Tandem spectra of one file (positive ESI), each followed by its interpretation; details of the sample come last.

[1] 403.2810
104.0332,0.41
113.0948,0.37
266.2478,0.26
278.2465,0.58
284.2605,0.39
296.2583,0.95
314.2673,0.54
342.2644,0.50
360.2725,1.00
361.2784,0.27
Tentative composition C20H39N2O6+. A better scan would help confirm this. Observed at 8.9 min.
Annotated peaks: 104.0332 C3H6NO3+; 113.0948 C7H13O+; 266.2478 C17H32NO+; 278.2465 C18H32NO+; 296.2583 C18H34NO2+; 314.2673 C18H36NO3+ (loss of C2H3NO3); 342.2644 C19H36NO4+ (loss of CH3NO2); 360.2725 C19H38NO5+ (loss of HNCO)

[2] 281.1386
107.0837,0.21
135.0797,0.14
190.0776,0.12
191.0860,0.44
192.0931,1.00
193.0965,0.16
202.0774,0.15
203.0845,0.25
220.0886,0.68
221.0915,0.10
Ranked ion formulas (unconfirmed): C16H17N4O+ (91% of fragment height). Neutral losses: C3H9NO2 to 190.0776, C6H10O4 to 135.0797. Observed at 9.1 min.

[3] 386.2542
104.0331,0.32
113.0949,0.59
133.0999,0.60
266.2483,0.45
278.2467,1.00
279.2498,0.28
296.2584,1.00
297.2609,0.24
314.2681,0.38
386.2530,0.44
C20H36NO6+; most likely C20H35NO6 as [M+H]+. No structure assigned. Observed at 9.4 min.
Annotated peaks: 104.0331 C3H6NO3+; 113.0949 C7H13O+; 133.0999 C10H13+; 266.2483 C17H32NO+; 278.2467 C18H32NO+; 296.2584 C18H34NO2+ (loss of C2H2O4); 314.2681 C18H36NO3+ (loss of C2O3); 386.2530 C20H36NO6+ (precursor)

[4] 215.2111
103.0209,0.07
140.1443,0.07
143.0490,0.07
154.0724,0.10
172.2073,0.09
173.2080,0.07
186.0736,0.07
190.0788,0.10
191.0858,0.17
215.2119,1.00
No annotation. Observed at 9.5 min.

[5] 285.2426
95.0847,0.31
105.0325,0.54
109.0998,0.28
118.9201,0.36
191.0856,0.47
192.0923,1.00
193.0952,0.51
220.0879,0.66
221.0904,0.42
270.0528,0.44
No annotation. Observed at 9.6 min.

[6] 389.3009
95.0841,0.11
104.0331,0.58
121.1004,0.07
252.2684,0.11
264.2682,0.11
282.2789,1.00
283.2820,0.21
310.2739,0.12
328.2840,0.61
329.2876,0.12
Ranked ion formulas (unconfirmed): C20H41N2O5+ (92% of fragment height). Small ions: 104.0331 C3H6NO3+. Observed at 9.7 min.

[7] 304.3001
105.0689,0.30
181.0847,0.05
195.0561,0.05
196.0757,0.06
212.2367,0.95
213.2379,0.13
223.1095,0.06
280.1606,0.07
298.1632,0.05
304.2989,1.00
Tentatively Benzododecinium, CCCCCCCCCCCC[N+](C)(C)Cc1ccccc1 or a related isomer (C21H38N, [M]+). Observed at 9.7 min.
Structure candidates for C21H38N [M]+, most likely first: Benzododecinium, CCCCCCCCCCCC[N+](C)(C)Cc1ccccc1 (0.61); other (0.39)
Annotated peaks: 105.0689 C8H9+; 212.2367 C14H30N+ (loss of C7H8); 304.2989 C21H38N+ (precursor)

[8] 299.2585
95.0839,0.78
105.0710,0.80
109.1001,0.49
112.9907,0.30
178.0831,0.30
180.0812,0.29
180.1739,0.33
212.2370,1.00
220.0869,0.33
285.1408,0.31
Tentative composition C18H35O3+. A better scan would help confirm this. Much of the strong signal is not assigned to this ion. Observed at 9.7 min.

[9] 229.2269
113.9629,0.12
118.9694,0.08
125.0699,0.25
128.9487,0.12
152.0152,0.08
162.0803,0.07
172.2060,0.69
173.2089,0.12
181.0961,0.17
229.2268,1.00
Composition C13H29N2O+; not identified further. A better scan would help confirm this. Observed at 9.8 min.

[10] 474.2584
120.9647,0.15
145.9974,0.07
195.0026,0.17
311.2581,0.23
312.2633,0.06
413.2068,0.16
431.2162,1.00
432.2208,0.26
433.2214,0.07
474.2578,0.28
A weak lead: LPE 16:1, C21H42NO7P, [M+Na]+. Observed at 9.9 min.
Annotated peaks: 311.2581 C19H35O3+; 413.2068 C19H35NaO6P+ (loss of C2H7NO); 431.2162 C19H37NaO7P+ (loss of C2H5N); 474.2578 C21H42NNaO7P+ (precursor)

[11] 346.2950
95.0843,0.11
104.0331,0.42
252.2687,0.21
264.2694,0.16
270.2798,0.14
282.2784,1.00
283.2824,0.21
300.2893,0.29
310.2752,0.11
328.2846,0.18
Tentative composition C19H40NO4+. A better scan would help confirm this. Observed at 9.9 min.
Annotated peaks: 95.0843 C7H11+; 104.0331 C3H6NO3+; 252.2687 C17H34N+ (loss of C2H6O4); 264.2694 C18H34N+ (loss of CH6O4); 270.2798 C17H36NO+ (loss of C2H4O3); 282.2784 C18H36NO+ (loss of CH2O2 + H2O); 300.2893 C18H38NO2+ (loss of CH2O2); 310.2752 C19H36NO2+ (loss of 2 H2O); 328.2846 C19H38NO3+ (loss of H2O)

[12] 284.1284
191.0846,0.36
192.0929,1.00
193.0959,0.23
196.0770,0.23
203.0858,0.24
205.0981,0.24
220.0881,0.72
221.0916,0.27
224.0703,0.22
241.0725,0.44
Tentative composition C17H18NO3+. Observed at 10.2 min.
Annotated peaks: 191.0846 C15H11+ (loss of C2H7NO3); 203.0858 C16H11+ (loss of CH7NO3); 205.0981 C16H13+ (loss of CH5NO3); 224.0703 C14H10NO2+ (loss of C3H8O)

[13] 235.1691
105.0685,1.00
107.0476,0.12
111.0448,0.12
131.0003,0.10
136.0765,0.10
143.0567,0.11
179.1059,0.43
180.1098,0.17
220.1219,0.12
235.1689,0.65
Tentative composition C15H23O2+. Observed at 10.2 min.
Structure candidates for C15H22O2 [M+H]+, most likely first: 2-Phenylethyl heptanoate, CCCCCCC(=O)OCCc1ccccc1 (0.07); 6-(4-methylphenyl)hexyl acetate, CC(=O)OCCCCCCc1ccc(C)cc1 (0.03); other (0.90)
Annotated peaks: 105.0685 C8H9+; 107.0476 C7H7O+; 111.0448 C6H7O2+; 179.1059 C11H15O2+ (loss of C4H8); 235.1689 C15H23O2+ (precursor)

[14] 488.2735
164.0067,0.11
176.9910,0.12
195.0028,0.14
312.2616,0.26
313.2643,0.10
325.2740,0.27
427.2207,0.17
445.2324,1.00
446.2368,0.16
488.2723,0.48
A weak lead: LPE 17:1, C22H44NO7P, [M+Na]+. Observed at 10.5 min.
Annotated peaks: 164.0067 C2H8NNaO4P+; 176.9910 C3H7NaO5P+; 325.2740 C20H37O3+; 427.2207 C20H37NaO6P+ (loss of C2H7NO); 445.2324 C20H39NaO7P+ (loss of C2H5N); 488.2723 C22H44NNaO7P+ (precursor)

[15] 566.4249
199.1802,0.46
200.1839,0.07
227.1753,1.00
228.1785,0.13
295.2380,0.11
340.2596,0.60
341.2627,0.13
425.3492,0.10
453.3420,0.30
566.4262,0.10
Tentatively Viscumamide, CCC(C)C1NC(=O)C(CC(C)C)NC(=O)C(C(C)CC)NC(=O)C(CC(C)C)NC(=O)C(CC(C)C)NC1=O or a related isomer (C30H55N5O5, [M+H]+). Class: Carboxylic acids and derivatives. Observed at 10.6 min.
Structure candidates for C30H55N5O5 [M+H]+, most likely first: CC(C)CC1NC(=O)C(CC(C)C)NC(=O)C(CC(C)C)NC(=O)C(CC(C)C)NC(=O)C(CC(C)C)NC1=O (0.19); Viscumamide, CCC(C)C1NC(=O)C(CC(C)C)NC(=O)C(C(C)CC)NC(=O)C(CC(C)C)NC(=O)C(CC(C)C)NC1=O (0.13); Clavatustide C, CCC(C)C1NC(=O)C(CC(C)C)NC(=O)C(CC(C)C)NC(=O)C(CC(C)C)NC(=O)C(C(C)CC)NC1=O (0.07); Cyclo-(L-Ile-Leu-Leu-Leu-Leu), CCC(C)C1NC(=O)C(CC(C)C)NC(=O)C(CC(C)C)NC(=O)C(CC(C)C)NC(=O)C(CC(C)C)NC1=O (0.07); other (0.54)
Annotated peaks: 199.1802 C11H23N2O+; 340.2596 C18H34N3O3+; 566.4262 C30H56N5O5+ (precursor)

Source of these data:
Organism or sample type: Photorhabdus or Xenorhabdus
Mass spectrometer: impact
Preparation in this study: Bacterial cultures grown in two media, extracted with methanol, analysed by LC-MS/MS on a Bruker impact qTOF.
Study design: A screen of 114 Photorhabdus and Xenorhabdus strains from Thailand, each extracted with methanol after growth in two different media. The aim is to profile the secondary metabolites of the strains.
Method: Bruker impact qTOF LC-MS/MS
Material: bacterial culture extract
Extract: methanol
Project: PhotoXeno Thai screen
